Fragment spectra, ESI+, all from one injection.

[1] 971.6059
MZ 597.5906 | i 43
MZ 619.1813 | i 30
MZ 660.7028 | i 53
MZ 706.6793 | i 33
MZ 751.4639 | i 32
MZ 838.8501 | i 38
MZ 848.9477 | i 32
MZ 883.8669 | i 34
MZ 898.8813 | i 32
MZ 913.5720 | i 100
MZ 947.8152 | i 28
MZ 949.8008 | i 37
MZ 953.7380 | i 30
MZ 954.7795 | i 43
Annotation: Ion formula probably C50H87N2O16+. Another ion of the same compound would help confirm this. Retention time: 411 s.

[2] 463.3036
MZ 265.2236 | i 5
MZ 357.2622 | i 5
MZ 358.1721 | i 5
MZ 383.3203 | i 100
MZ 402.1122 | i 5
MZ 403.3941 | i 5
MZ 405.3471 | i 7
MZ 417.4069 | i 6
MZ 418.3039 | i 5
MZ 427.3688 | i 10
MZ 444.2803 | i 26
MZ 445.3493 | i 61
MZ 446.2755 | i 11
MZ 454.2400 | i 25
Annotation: Composition C25H44NaO6+; not identified further. Another ion of the same compound would help confirm this. Some main peaks are unassigned, so the spectrum may be mixed. Retention time: 423 s.

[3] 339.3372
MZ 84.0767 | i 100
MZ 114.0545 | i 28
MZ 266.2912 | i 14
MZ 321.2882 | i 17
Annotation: Composition C21H43N2O+; not identified further. This scan alone may not settle the call. Some main peaks are unassigned, so the spectrum may be mixed. Retention time: 405 s.

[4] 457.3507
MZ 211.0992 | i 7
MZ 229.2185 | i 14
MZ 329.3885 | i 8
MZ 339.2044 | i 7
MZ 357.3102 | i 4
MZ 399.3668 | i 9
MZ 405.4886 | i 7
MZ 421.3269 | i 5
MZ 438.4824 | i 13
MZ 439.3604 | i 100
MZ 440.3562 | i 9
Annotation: Ion formula probably C24H50NaO6+. Another ion of the same compound would help confirm this. Some main peaks are unassigned, so the spectrum may be mixed. Retention time: 409 s.

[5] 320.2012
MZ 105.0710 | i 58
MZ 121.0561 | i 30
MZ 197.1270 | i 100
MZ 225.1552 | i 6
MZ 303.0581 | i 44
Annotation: Composition C22H26NO+; not identified further. This scan alone may not settle the call. Some main peaks are unassigned, so the spectrum may be mixed. Retention time: 431 s.

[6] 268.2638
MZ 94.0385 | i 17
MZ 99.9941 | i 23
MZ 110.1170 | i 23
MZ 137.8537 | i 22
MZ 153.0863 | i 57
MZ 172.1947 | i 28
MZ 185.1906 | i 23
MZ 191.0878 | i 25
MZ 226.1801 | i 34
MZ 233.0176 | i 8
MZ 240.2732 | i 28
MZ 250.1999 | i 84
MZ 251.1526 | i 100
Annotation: Ion formula probably C17H34NO+. This scan alone may not settle the call. Some main peaks are unassigned, so the spectrum may be mixed. Retention time: 433 s.

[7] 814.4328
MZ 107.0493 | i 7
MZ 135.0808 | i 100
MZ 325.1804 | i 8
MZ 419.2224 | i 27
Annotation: [M+NH4]+ of C51H56O8; best candidate, uncertain: CC(C)(c1ccc(O)cc1)c1ccc(OCC(O)COc2ccc(C(C)(C)c3ccc(OCC(O)COc4ccc(C(C)(C)c5ccc(O)cc5)cc4)cc3)cc2)cc1. Retention time: 387 s.
Candidates for C51H56O8 [M+NH4]+, with the chance of each: CC(C)(c1ccc(O)cc1)c1ccc(OCC(O)COc2ccc(C(C)(C)c3ccc(OCC(O)COc4ccc(C(C)(C)c5ccc(O)cc5)cc4)cc3)cc2)cc1 0.59; not listed 0.41
Peak assignments: m/z 107.0493 C7H7O+; m/z 135.0808 C9H11O+; m/z 325.1804 C21H25O3+; m/z 419.2224 C27H31O4+

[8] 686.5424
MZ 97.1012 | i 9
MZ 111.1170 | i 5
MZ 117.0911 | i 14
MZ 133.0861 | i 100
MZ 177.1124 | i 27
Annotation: Tentatively CCCCCCCCCCCCCCCOCCOCCOCCOCCOCCOCCOCCOCCOCCOCCO or a related isomer (C35H72O11, [M+NH4]+). Likely class: Organooxygen compounds. Retention time: 438 s.
Candidates for C35H72O11 [M+NH4]+, with the chance of each: CCCCCCCCCCCCCCCOCCOCCOCCOCCOCCOCCOCCOCCOCCOCCO 0.32; not listed 0.68
Peak assignments: m/z 97.1012 C7H13+; m/z 111.1170 C8H15+; m/z 117.0911 C6H13O2+; m/z 133.0861 C6H13O3+; m/z 177.1124 C8H17O4+

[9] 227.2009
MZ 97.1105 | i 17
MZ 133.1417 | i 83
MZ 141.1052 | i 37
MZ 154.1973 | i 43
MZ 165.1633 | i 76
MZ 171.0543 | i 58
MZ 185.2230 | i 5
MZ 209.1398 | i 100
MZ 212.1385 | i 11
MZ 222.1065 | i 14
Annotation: Composition C14H27O2+; not identified further. This scan alone may not settle the call. Some main peaks are unassigned, so the spectrum may be mixed. Retention time: 432 s.

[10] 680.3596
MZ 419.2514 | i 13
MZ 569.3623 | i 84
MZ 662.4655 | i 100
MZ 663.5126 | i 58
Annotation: Composition C42H50NO7+; not identified further. This scan alone may not settle the call. Some main peaks are unassigned, so the spectrum may be mixed. Retention time: 389 s.

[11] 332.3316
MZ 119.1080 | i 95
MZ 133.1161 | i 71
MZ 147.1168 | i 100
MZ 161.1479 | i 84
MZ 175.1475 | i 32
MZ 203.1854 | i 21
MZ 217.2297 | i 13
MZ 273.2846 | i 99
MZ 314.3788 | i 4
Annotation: Ion formula probably C23H42N+. Some main peaks are unassigned, so the spectrum may be mixed. Retention time: 417 s.

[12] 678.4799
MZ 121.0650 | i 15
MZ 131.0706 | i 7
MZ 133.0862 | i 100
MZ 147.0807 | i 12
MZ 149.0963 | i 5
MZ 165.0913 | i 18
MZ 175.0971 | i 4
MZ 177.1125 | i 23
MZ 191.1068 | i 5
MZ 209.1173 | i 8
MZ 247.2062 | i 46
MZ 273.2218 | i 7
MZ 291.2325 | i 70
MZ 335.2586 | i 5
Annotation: Tentatively CCCCCCCCCc1ccc(OCCOCCOCCOCCOCCOCCOCCOCCOCCOCCO)cc1 or a related isomer (C35H64O11, [M+NH4]+). Likely class: Phenol ethers. Retention time: 394 s.
Candidates for C35H64O11 [M+NH4]+, with the chance of each: CCCCCCCCCc1ccc(OCCOCCOCCOCCOCCOCCOCCOCCOCCOCCO)cc1 0.34; CC(C)CC(C)CC(C)c1ccc(OCCOCCOCCOCCOCCOCCOCCOCCOCCOCCO)cc1 0.06; CCC(C)CCC(CC)c1ccc(OCCOCCOCCOCCOCCOCCOCCOCCOCCOCCO)cc1 0.06; CCCCCCC(C)(C)c1ccc(OCCOCCOCCOCCOCCOCCOCCOCCOCCOCCO)cc1 0.04; CC(C)CCCCCCc1ccc(OCCOCCOCCOCCOCCOCCOCCOCCOCCOCCO)cc1 0.03; not listed 0.47
Peak assignments: m/z 121.0650 C8H9O+; m/z 131.0706 C6H11O3+; m/z 133.0862 C6H13O3+; m/z 147.0807 C10H11O+; m/z 149.0963 C10H13O+; m/z 165.0913 C10H13O2+; m/z 175.0971 C8H15O4+; m/z 177.1125 C8H17O4+; m/z 191.1068 C12H15O2+; m/z 209.1173 C12H17O3+; m/z 247.2062 C17H27O+; m/z 273.2218 C19H29O+; m/z 291.2325 C19H31O2+; m/z 335.2586 C21H35O3+

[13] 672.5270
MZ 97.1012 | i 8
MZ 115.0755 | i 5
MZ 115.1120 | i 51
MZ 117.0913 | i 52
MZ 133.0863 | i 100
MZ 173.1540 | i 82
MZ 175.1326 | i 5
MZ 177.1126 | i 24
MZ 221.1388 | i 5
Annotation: Ion C34H74NO11+, likely [M+NH4]+ of C34H70O11; structure open. Likely class: Organooxygen compounds. This scan alone may not settle the call. Retention time: 406 s.
Candidates for C34H70O11 [M+NH4]+, with the chance of each: CCCCOC(C)COC(C)COC(C)COC(C)COC(C)COC(C)COC(C)COC(C)COC(C)COC(C)CO 0.13; CCCCOCC(C)OCC(C)OCC(C)OCC(C)OCC(C)OCC(C)OCC(C)OCC(C)OCC(C)OCC(C)O (in silico) 0.10; not listed 0.77
Peak assignments: m/z 97.1012 C7H13+; m/z 115.0755 C6H11O2+; m/z 115.1120 C7H15O+; m/z 117.0913 C6H13O2+; m/z 133.0863 C6H13O3+; m/z 173.1540 C10H21O2+; m/z 175.1326 C9H19O3+; m/z 177.1126 C8H17O4+; m/z 221.1388 C10H21O5+

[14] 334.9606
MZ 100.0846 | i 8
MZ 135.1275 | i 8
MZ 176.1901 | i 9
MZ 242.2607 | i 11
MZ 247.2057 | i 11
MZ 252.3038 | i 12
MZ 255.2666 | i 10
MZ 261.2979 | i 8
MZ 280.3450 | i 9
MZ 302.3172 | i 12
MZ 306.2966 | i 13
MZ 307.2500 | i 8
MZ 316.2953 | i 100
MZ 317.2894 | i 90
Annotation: Likely inorganic or metal-containing ion. This scan alone may not settle the call. Retention time: 435 s.

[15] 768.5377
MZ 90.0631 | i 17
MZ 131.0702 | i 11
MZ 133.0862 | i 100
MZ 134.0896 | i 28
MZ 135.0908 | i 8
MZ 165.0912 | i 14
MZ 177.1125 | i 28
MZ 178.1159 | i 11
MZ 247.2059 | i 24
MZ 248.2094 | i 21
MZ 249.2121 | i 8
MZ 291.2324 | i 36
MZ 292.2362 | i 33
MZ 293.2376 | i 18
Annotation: Tentatively CCCCCCCCCc1ccc(OCCOCCOCCOCCOCCOCCOCCOCCOCCOCCOCCOCCO)cc1 or a related isomer (C39H72O13, [M+NH4]+). The selected precursor is its M+2 isotope peak. Retention time: 386 s.

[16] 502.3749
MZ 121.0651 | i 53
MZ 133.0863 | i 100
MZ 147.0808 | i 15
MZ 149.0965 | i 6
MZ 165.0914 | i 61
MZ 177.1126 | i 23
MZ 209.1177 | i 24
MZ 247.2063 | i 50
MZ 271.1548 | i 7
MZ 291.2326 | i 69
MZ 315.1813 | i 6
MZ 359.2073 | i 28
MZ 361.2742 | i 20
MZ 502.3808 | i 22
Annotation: Tentatively CCCCCCCCCc1ccc(OCCOCCOCCOCCOCCOCCO)cc1 or a related isomer (C27H48O7, [M+NH4]+). Likely class: Benzene and substituted derivatives. Retention time: 413 s.
Candidates for C27H48O7 [M+NH4]+, with the chance of each: CCCCCCCCCc1ccc(OCCOCCOCCOCCOCCOCCO)cc1 0.37; CCCCCCC(C)(C)c1ccc(OCCOCCOCCOCCOCCOCCO)cc1 0.29; CCC(C)CCC(CC)c1ccc(OCCOCCOCCOCCOCCOCCO)cc1 0.04; not listed 0.30
Peak assignments: m/z 121.0651 C8H9O+; m/z 147.0808 C10H11O+; m/z 149.0965 C10H13O+; m/z 165.0914 C10H13O2+; m/z 209.1177 C12H17O3+; m/z 247.2063 C17H27O+; m/z 271.1548 C14H23O5+; m/z 315.1813 C16H27O6+; m/z 359.2073 C18H31O7+

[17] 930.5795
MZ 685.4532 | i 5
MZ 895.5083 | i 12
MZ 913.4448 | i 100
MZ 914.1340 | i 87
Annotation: Ion formula probably C48H84NO16+. This scan alone may not settle the call. Some main peaks are unassigned, so the spectrum may be mixed. Retention time: 411 s.

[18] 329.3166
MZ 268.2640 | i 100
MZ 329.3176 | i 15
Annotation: Composition C19H41N2O2+; not identified further. This scan alone may not settle the call. Retention time: 421 s.
Candidates for C19H40N2O2 [M+H]+, with the chance of each: N,N-dimethyl-3-(tetradecanoylamino)propan-1-amine oxide, CCCCCCCCCCCCCC(=O)NCCC[N+](C)(C)[O-] 0.30; N-[2-(2-hydroxyethylamino)ethyl]pentadecanamide, CCCCCCCCCCCCCCC(=O)NCCNCCO 0.03; not listed 0.67
Peak assignments: m/z 268.2640 C17H34NO+ (C2H7NO lost); m/z 329.3176 C19H41N2O2+ (precursor)

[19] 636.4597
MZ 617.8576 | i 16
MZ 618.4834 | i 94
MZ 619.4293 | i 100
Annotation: Composition C33H64NO10+; not identified further. The selected precursor is its M+2 isotope peak. Retention time: 404 s.

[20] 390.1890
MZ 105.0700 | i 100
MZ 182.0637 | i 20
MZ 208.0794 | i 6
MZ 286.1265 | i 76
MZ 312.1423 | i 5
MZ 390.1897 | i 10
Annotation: Ion formula probably C25H28NOS+. Retention time: 432 s.
Peak assignments: m/z 105.0700 C8H9+; m/z 182.0637 C9H12NOS+; m/z 208.0794 C11H14NOS+; m/z 286.1265 C17H20NOS+; m/z 312.1423 C19H22NOS+ (C6H6 lost); m/z 390.1897 C25H28NOS+ (precursor)

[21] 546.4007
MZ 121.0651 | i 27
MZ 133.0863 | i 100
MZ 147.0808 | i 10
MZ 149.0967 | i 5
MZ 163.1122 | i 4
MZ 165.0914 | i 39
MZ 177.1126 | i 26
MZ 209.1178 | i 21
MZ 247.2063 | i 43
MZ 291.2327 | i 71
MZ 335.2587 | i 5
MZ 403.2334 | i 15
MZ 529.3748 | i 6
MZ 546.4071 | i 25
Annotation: Tentatively CCCCCCCCCc1ccc(OCCOCCOCCOCCOCCOCCOCCO)cc1 or a related isomer (C29H52O8, [M+NH4]+). Retention time: 405 s.
Candidates for C29H52O8 [M+NH4]+, with the chance of each: CCCCCCCCCc1ccc(OCCOCCOCCOCCOCCOCCOCCO)cc1 0.21; CCCCCCC(C)(C)c1ccc(OCCOCCOCCOCCOCCOCCOCCO)cc1 0.17; not listed 0.62
Peak assignments: m/z 121.0651 C8H9O+; m/z 147.0808 C10H11O+; m/z 149.0967 C10H13O+; m/z 163.1122 C11H15O+; m/z 165.0914 C10H13O2+; m/z 209.1178 C12H17O3+; m/z 247.2063 C17H27O+; m/z 291.2327 C19H31O2+; m/z 403.2334 C20H35O8+; m/z 529.3748 C29H53O8+ (NH3 lost); m/z 546.4071 C29H56NO8+ (precursor)

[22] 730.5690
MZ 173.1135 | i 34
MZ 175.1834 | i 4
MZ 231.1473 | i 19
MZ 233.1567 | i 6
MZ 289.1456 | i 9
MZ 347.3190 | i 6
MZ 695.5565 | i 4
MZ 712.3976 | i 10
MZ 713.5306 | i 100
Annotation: Ion formula probably C37H80NO12+. This scan alone may not settle the call. Retention time: 419 s.

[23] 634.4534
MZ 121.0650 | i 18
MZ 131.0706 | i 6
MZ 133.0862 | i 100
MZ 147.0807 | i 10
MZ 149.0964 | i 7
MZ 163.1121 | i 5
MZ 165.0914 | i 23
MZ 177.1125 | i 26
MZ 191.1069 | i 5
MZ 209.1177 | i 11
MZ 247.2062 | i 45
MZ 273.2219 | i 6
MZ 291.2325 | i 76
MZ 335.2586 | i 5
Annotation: [M+NH4]+ of C33H60O10; best candidate, uncertain: Nonoxynol-9, CCCCCCCCCc1ccc(OCCOCCOCCOCCOCCOCCOCCOCCOCCO)cc1. Likely class: Phenol ethers. Retention time: 393 s.
Candidates for C33H60O10 [M+NH4]+, with the chance of each: Nonoxynol-9, CCCCCCCCCc1ccc(OCCOCCOCCOCCOCCOCCOCCOCCOCCO)cc1 0.52; CCC(C)CCC(CC)c1ccc(OCCOCCOCCOCCOCCOCCOCCOCCOCCO)cc1 0.07; CCC(C)CC(C)(CC)c1ccc(OCCOCCOCCOCCOCCOCCOCCOCCOCCO)cc1 0.06; CCCCCCC(C)(C)c1ccc(OCCOCCOCCOCCOCCOCCOCCOCCOCCO)cc1 0.05; not listed 0.30
Peak assignments: m/z 121.0650 C8H9O+; m/z 131.0706 C6H11O3+; m/z 133.0862 C6H13O3+; m/z 147.0807 C10H11O+; m/z 149.0964 C10H13O+; m/z 163.1121 C11H15O+; m/z 165.0914 C10H13O2+; m/z 177.1125 C8H17O4+; m/z 191.1069 C12H15O2+; m/z 209.1177 C12H17O3+; m/z 247.2062 C17H27O+; m/z 273.2219 C19H29O+; m/z 291.2325 C19H31O2+; m/z 335.2586 C21H35O3+

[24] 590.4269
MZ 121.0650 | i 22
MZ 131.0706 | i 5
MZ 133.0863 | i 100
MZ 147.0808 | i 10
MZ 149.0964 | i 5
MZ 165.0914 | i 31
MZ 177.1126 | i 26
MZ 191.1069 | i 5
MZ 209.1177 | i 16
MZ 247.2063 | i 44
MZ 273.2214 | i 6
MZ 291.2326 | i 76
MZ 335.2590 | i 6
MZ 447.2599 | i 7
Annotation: Tentatively CCCCCCCCCc1ccc(OCCOCCOCCOCCOCCOCCOCCOCCO)cc1 or a related isomer (C31H56O9, [M+NH4]+). Retention time: 397 s.
Candidates for C31H56O9 [M+NH4]+, with the chance of each: CCCCCCCCCc1ccc(OCCOCCOCCOCCOCCOCCOCCOCCO)cc1 0.32; CCCCCCC(C)(C)c1ccc(OCCOCCOCCOCCOCCOCCOCCOCCO)cc1 0.06; CCC(C)CCC(CC)c1ccc(OCCOCCOCCOCCOCCOCCOCCOCCO)cc1 0.04; CCCCC(CCCC)c1ccc(OCCOCCOCCOCCOCCOCCOCCOCCO)cc1 0.04; CCCCCC(C)(CC)c1ccc(OCCOCCOCCOCCOCCOCCOCCOCCO)cc1 0.03; not listed 0.51
Peak assignments: m/z 121.0650 C8H9O+; m/z 131.0706 C6H11O3+; m/z 147.0808 C10H11O+; m/z 149.0964 C10H13O+; m/z 165.0914 C10H13O2+; m/z 191.1069 C12H15O2+; m/z 209.1177 C12H17O3+; m/z 247.2063 C17H27O+; m/z 273.2214 C19H29O+; m/z 291.2326 C19H31O2+; m/z 447.2599 C22H39O9+

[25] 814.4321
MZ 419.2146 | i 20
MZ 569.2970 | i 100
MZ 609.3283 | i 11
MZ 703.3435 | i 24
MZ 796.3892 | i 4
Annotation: Composition C51H60NO8+; not identified further. Likely class: Benzene and substituted derivatives. This scan alone may not settle the call. Retention time: 430 s.
Peak assignments: m/z 569.2970 C32H43NO8+•; m/z 609.3283 C35H47NO8+•; m/z 703.3435 C48H47O5+

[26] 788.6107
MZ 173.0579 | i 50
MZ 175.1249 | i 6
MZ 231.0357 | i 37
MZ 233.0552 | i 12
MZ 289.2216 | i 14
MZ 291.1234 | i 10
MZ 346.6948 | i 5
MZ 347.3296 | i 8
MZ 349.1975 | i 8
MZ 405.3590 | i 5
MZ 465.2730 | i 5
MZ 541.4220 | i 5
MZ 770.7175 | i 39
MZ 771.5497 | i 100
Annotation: Ion formula probably C40H86NO13+. This scan alone may not settle the call. Some main peaks are unassigned, so the spectrum may be mixed. Retention time: 434 s.

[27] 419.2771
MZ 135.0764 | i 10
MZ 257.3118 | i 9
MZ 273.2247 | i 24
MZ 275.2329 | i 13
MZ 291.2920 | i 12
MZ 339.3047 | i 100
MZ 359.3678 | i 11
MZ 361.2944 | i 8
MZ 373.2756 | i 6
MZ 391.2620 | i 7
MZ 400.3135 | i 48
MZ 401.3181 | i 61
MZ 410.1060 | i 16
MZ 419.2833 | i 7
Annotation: Ion formula probably C23H40NaO5+. Another ion of the same compound would help confirm this. Some main peaks are unassigned, so the spectrum may be mixed. Retention time: 430 s.

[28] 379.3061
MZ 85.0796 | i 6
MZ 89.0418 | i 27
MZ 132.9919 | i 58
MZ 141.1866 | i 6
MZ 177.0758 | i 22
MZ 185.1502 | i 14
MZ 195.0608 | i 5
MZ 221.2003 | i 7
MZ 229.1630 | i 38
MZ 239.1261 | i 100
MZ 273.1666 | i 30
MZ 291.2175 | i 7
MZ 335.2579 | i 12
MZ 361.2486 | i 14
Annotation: Composition C20H43O6+; not identified further. This scan alone may not settle the call. Some main peaks are unassigned, so the spectrum may be mixed. Retention time: 384 s.

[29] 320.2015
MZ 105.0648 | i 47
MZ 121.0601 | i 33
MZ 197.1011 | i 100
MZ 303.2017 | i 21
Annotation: Ion formula probably C22H26NO+. This scan alone may not settle the call. Some main peaks are unassigned, so the spectrum may be mixed. Retention time: 407 s.

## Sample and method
Organism: Homo sapiens
MS platform: LTQ Orbitrap Velos
Material: cells
Strain: HEK293T
Time: 48 h
Treatment: viral protein NSP5 C145A mutant plasmid
Project: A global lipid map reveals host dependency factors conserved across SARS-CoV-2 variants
